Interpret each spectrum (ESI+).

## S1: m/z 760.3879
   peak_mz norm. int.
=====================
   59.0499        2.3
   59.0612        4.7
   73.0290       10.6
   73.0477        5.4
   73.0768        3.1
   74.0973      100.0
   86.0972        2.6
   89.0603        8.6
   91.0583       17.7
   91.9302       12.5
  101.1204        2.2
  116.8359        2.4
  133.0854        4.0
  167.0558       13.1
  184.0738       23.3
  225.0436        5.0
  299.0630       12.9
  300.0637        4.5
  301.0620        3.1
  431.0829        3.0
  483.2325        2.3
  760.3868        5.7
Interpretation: By mass alone: 89.0603 C4H9O2+, 74.0973 C4H12N+, 73.0290 C3H5O2+. No confident formula. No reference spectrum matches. Observed at 5.5 min.

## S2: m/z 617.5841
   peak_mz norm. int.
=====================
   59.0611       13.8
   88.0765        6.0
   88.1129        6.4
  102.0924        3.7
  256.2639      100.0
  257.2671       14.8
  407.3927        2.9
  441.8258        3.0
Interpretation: By mass alone: 88.1129 C5H14N+, 88.0765 C4H10NO+, 59.0611 C2H7N2+. Candidate ion formulas, none certain: C36H77N2O5+, score 0.29. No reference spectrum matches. Observed at 5.5 min.

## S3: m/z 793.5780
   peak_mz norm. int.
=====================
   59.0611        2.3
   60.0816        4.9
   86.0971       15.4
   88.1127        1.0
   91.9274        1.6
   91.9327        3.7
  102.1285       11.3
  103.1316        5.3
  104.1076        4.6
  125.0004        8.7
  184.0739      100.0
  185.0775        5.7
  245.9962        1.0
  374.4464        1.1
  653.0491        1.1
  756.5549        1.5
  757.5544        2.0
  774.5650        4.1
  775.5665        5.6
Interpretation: By mass alone: 102.1285 C6H16N+, 86.0971 C5H12N+. No confident formula. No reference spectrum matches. Observed at 5.5 min.

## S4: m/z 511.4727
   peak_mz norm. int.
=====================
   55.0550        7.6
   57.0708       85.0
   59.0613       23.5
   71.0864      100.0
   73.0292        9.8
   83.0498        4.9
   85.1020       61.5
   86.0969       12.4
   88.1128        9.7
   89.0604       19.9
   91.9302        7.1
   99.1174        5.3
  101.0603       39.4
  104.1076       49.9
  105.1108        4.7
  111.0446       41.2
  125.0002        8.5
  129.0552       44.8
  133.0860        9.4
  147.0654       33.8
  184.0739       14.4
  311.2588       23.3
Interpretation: By mass alone: 104.1076 C5H14NO+, 99.1174 C7H15+, 89.0604 C4H9O2+, 88.1128 C5H14N+, 86.0969 C5H12N+, 85.1020 C6H13+, 73.0292 C3H5O2+, 71.0864 C5H11+, 59.0613 C2H7N2+, 57.0708 C4H9+, 55.0550 C4H7+. Commonly read as 104.1076 (choline), 89.0604 (polyethylene glycol unit), though other structures fit. No confident formula. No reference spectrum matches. Observed at 5.5 min.

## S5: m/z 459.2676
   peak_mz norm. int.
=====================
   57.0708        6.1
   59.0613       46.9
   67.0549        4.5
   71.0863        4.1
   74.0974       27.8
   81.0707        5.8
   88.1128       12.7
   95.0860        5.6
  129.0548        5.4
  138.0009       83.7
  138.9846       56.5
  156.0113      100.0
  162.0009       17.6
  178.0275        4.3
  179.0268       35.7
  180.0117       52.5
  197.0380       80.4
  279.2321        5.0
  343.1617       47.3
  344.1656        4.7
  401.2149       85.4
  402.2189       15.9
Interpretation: By mass alone: 95.0860 C7H11+, 88.1128 C5H14N+, 81.0707 C6H9+, 74.0974 C4H12N+, 59.0613 C2H7N2+, 57.0708 C4H9+. No confident formula. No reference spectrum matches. Observed at 5.5 min.

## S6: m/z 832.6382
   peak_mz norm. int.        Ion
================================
   59.0612       30.7
   71.0865       33.1   C5H11+
   73.0291        6.8  C3H5O2+
   73.0655        7.4   C4H9O+
   85.1018       20.4   C6H13+
   87.0445        6.6  C4H7O2+
   89.0605      100.0  C4H9O2+
   91.0577        6.9
   91.9322       12.0
  117.0913        5.4 C6H13O2+
  132.9054       31.0
  133.0861       47.0 C6H13O3+
  177.1124        8.5 C8H17O4+
  187.1449        5.0
  355.0697        6.6
  832.6393       32.7 precursor
Interpretation: Likely CCCCCCCCCCCCCCCCOCCOCCOCCOCCOCCOCCOCCOCCOCCOCCOCCOCCOCCO or a close isomer (C42H86O14, [M+NH4]+). Observed at 5.5 min.
Ranked candidates for C42H86O14 [M+NH4]+: CCCCCCCCCCCCCCCCOCCOCCOCCOCCOCCOCCOCCOCCOCCOCCOCCOCCOCCO, p=74% | something else, p=26%

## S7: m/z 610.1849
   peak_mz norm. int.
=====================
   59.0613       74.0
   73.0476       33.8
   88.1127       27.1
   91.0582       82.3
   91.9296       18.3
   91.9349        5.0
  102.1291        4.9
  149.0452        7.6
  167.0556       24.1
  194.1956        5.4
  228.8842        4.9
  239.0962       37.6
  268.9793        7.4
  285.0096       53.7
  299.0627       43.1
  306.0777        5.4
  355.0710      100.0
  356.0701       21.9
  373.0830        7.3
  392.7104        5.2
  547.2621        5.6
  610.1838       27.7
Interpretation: Reads as siloxane background ion. Observed at 5.5 min.

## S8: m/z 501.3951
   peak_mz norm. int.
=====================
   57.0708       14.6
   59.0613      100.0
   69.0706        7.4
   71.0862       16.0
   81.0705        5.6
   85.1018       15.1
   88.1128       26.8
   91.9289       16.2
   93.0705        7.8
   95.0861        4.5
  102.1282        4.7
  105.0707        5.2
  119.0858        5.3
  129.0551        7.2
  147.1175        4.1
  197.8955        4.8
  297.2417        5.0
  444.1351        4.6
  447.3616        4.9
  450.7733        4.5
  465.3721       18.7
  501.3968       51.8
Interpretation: By mass alone: 119.0858 C9H11+, 105.0707 C8H9+, 93.0705 C7H9+, 88.1128 C5H14N+, 85.1018 C6H13+, 81.0705 C6H9+, 71.0862 C5H11+, 69.0706 C5H9+, 59.0613 C2H7N2+, 57.0708 C4H9+. No confident formula. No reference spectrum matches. Observed at 5.5 min.

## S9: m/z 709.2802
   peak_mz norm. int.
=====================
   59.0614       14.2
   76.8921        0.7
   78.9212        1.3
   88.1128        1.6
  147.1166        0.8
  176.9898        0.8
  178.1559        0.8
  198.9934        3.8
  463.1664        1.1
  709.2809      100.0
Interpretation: By mass alone: 88.1128 C5H14N+, 59.0614 C2H7N2+. No confident formula. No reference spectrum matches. Observed at 5.6 min.

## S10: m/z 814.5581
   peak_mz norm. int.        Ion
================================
   59.0614       21.0
   71.0738        4.7
   71.0862        3.5
   81.0705        3.6
   86.0973       34.3  C5H12N+
   88.1125        3.0
   91.9301       13.1
   95.0864        3.2
  118.1232        3.5
  146.9821       25.0 C2H5NaO4P+
  176.1015        2.8
  184.0741       10.8
  193.0424        2.6
  209.8688        2.5
  253.2824        2.5
  302.8264        2.8
  409.4097        3.0
  631.4925      100.0
  632.4936       25.5
  697.5199        2.8
  755.4838       20.1 C39H73NaO10P+ loss of C3H9N
  814.5587       56.2 precursor
Interpretation: Likely the lipid PC 34:1;O2 (C42H82NO10P, [M+Na]+). Observed at 5.6 min.

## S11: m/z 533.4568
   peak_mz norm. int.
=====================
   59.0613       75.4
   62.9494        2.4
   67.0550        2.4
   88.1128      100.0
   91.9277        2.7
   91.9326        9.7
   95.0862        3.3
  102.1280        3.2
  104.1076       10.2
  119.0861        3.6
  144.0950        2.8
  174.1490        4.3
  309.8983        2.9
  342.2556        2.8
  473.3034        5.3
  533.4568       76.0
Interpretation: Tentative composition C32H62NaO4+. This ion alone may not settle the call. Much of the strong signal is not assigned to this ion. Observed at 5.6 min.

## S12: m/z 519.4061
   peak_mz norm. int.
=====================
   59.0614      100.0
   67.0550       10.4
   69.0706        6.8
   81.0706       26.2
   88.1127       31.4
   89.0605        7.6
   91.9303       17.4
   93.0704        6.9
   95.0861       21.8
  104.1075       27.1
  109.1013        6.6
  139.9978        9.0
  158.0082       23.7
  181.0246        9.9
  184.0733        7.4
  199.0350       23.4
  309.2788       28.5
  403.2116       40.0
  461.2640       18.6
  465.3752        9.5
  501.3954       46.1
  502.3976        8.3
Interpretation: Mass differences fit H2O to 501.3954. By mass alone: 109.1013 C8H13+, 104.1075 C5H14NO+, 95.0861 C7H11+, 93.0704 C7H9+, 89.0605 C4H9O2+, 88.1127 C5H14N+, 81.0706 C6H9+, 69.0706 C5H9+, 67.0550 C5H7+, 59.0614 C2H7N2+. Commonly read as 104.1075 (choline), though other structures fit. No confident formula. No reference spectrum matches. Observed at 5.6 min.

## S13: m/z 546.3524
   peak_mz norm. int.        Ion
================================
   57.0707        3.9
   59.0613       34.2
   67.0549        2.3
   71.0864        3.2
   74.0973       27.4  C4H12N+
   79.8979        2.3
   86.0971       19.0  C5H12N+
   88.1127        6.0  C5H14N+
   91.9321       10.9
  104.1077      100.0 C5H14NO+
  117.0601        2.6
  133.0655       32.5   C9H9O+
  146.9821       22.9 C2H5NaO4P+
  177.0914       71.5 C11H13O2+
  249.2815        2.6
  341.3063        5.5 C21H41O3+
  487.2814       41.7 C23H45NaO7P+ loss of C3H9N
  488.2815        4.3
  546.3542       55.2 precursor
Interpretation: Tentatively the lipid LPC 18:0 (C26H54NO7P, [M+Na]+). A better scan would help confirm this. Observed at 5.6 min.

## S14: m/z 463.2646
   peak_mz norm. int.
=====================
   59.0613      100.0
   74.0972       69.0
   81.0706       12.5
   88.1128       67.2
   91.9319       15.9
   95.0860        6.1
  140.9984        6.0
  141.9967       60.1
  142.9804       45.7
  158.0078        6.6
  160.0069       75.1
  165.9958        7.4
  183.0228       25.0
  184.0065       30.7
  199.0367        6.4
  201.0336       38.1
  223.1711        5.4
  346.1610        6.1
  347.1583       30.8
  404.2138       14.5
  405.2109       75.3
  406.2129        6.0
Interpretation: By mass alone: 95.0860 C7H11+, 88.1128 C5H14N+, 81.0706 C6H9+, 74.0972 C4H12N+, 59.0613 C2H7N2+. Candidate ion formulas, none certain: C25H39N2O4S+, score 0.08. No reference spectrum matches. Observed at 5.6 min.

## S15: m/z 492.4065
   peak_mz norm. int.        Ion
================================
   59.0613       13.4
   60.0817        6.4  C3H10N+
   88.1128       10.4  C5H14N+
   89.0603        1.1
   91.9284        1.8
   91.9340        1.5
  102.1284      100.0  C6H16N+
  103.1316        4.1
Interpretation: Tentative composition C30H54NO4+. Observed at 5.6 min.

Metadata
Source: Homo sapiens
Acquired on: Q-Exactive
Preparation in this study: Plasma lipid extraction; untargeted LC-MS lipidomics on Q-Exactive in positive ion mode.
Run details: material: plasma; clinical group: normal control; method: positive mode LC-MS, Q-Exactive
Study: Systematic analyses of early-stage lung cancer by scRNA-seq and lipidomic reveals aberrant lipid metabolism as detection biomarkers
